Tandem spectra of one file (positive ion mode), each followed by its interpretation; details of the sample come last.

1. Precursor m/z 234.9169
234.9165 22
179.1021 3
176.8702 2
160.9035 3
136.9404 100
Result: Reads as inorganic or metal-containing ion. Observed at 28 s.

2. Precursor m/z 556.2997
556.3027 54 C28H47NO8P+ (precursor)
415.2832 100 C26H39O4+
371.2236 3
145.1031 3
Result: Ion formula probably C28H47NO8P+. Likely class: Glycerophospholipids. Observed at 89 s.

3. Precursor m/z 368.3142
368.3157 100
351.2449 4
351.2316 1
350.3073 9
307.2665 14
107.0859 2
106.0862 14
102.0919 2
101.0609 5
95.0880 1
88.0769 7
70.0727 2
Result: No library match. No confident formula. By mass alone: 107.0859 C8H11+, 106.0862 C4H12NO2+, 102.0919 C5H12NO+. Observed at 112 s.

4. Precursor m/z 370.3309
370.3309 100 C22H44NO3+ (precursor)
353.3346 3
353.2934 1
353.1790 1
352.3176 7
335.3030 1
310.1719 4
309.2798 14 C20H37O2+
106.0863 14 C4H12NO2+
100.1119 1 C6H14N+
95.0872 1
88.1149 1
88.0761 7 C4H10NO+
70.0665 2
Result: Ion formula probably C22H44NO3+. This ion alone may not settle the call. Observed at 142 s.

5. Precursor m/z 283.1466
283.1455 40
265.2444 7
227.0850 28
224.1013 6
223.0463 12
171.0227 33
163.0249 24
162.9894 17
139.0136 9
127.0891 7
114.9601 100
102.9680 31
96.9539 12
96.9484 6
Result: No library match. No confident formula. Losses from the precursor: C4H8 to 227.0850. Observed at 144 s.

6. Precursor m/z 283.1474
283.1490 70 C12H28O3PS+ (precursor)
265.2153 13
241.1227 17
227.0926 27
224.1091 9
223.0454 11
182.0839 12
171.0242 45 C4H12O3PS+
163.0212 13
162.9905 10
155.0845 8
114.9619 100 H4O3PS+
102.9698 37
96.9511 11
Result: Ion formula probably C12H28O3PS+. Likely class: Organic phosphoric acids and derivatives. Observed at 206 s.

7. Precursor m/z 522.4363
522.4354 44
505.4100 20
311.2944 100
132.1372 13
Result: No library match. No confident formula. Losses from the precursor: NH3 to 505.4100. Observed at 233 s.

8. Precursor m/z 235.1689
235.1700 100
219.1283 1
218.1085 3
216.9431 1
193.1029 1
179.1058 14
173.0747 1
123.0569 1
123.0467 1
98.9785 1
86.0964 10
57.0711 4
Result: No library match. No confident formula. Losses from the precursor: C4H8 to 179.1058. By mass alone: 86.0964 C5H12N+. Commonly read as 86.0964 (leucine or isoleucine immonium), though other structures fit. Observed at 321 s.

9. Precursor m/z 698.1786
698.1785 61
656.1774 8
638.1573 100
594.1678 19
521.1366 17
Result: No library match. Formula candidates: C26H36NO21+ (score 0.26, explains 100%). Losses from the precursor: C2H4O2 to 638.1573. Observed at 364 s.

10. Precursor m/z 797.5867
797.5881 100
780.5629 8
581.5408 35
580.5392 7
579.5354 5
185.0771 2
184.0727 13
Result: Ion formula probably C45H83NO8P+. The selected precursor is its M+1 isotope peak. Observed at 389 s.

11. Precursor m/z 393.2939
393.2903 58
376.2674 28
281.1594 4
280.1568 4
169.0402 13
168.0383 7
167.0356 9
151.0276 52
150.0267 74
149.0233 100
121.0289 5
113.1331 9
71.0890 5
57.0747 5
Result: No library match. No confident formula. Losses from the precursor: NH3 to 376.2674. By mass alone: 113.1331 C8H17+. Observed at 441 s.

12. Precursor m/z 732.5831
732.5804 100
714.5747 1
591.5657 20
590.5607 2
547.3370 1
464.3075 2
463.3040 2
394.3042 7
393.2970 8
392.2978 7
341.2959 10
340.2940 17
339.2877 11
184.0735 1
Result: Ion formula probably C41H81NO7P+. The selected precursor is its M+2 isotope peak. Observed at 459 s.

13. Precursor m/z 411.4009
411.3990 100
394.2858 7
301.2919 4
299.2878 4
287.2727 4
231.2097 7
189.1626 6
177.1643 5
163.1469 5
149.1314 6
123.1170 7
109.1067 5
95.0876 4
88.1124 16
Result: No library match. No confident formula. By mass alone: 123.1170 C9H15+, 88.1124 C5H14N+. Observed at 518 s.

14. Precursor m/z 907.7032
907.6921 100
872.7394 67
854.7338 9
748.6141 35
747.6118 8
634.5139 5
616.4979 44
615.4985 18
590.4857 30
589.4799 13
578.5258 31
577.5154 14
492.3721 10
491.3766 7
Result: Composition C55H96NaO8+; not identified further. This ion alone may not settle the call. Observed at 526 s.

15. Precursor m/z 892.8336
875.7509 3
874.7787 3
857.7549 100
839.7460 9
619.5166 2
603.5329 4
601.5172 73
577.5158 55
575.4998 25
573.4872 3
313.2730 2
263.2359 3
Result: Composition C56H110NO6+; not identified further. Some main peaks are unassigned, so the spectrum may be mixed. Observed at 570 s.

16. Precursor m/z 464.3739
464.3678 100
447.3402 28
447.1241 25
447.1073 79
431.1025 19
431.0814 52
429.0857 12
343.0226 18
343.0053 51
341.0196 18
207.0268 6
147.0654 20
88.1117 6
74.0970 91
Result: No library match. No confident formula. By mass alone: 88.1117 C5H14N+, 74.0970 C4H12N+. Observed at 570 s.

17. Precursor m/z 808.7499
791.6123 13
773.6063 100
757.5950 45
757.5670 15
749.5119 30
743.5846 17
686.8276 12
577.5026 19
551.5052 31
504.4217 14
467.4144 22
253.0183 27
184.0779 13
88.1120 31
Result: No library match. No confident formula. By mass alone: 88.1120 C5H14N+. Observed at 576 s.

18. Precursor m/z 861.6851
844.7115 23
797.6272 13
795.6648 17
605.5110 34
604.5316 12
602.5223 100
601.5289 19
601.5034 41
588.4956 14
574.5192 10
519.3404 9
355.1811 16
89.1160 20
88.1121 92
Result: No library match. No confident formula. By mass alone: 88.1121 C5H14N+. Observed at 579 s.

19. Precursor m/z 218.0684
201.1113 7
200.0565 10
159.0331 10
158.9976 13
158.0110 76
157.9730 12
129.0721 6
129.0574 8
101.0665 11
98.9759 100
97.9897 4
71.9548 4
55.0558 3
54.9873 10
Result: Reads as calcium adduct ion (CaC5H17NO4Na+). Observed at 588 s.

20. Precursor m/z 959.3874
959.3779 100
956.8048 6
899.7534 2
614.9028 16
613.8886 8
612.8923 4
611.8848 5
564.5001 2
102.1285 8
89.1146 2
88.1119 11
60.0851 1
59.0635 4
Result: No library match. No confident formula. By mass alone: 102.1285 C6H16N+, 88.1119 C5H14N+. Observed at 630 s.

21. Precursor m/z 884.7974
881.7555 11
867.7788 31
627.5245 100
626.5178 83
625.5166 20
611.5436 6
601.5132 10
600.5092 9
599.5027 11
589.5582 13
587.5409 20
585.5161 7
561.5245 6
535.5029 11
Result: Ion formula probably C57H104NO5+. The selected precursor is its M+2 isotope peak. Observed at 640 s.

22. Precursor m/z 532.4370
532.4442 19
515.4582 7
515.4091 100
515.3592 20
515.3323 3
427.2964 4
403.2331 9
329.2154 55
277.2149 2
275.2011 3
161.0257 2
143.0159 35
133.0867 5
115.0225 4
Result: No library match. No confident formula. Losses from the precursor: NH3 to 515.4091. By mass alone: 133.0867 C6H13O3+. Observed at 647 s.

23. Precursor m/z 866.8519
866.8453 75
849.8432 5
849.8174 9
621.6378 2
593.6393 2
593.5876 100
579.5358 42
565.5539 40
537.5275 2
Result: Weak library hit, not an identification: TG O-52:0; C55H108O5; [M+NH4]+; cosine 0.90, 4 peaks. No confident formula. Observed at 691 s.

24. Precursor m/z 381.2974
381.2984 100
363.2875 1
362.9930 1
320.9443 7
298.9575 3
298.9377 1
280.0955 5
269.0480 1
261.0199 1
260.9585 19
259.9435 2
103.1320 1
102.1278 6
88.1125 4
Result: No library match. No confident formula. By mass alone: 102.1278 C6H16N+, 88.1125 C5H14N+. Observed at 770 s.

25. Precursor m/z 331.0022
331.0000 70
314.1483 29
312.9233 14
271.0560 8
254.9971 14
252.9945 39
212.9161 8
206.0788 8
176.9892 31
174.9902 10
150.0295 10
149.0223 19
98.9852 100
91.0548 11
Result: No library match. No confident formula. By mass alone: 91.0548 C7H7+. Observed at 1109 s.

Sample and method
Organism or sample type: Homo sapiens
Study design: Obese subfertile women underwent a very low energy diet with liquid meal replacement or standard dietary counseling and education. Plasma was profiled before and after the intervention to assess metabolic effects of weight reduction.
Run details: material: plasma
Title: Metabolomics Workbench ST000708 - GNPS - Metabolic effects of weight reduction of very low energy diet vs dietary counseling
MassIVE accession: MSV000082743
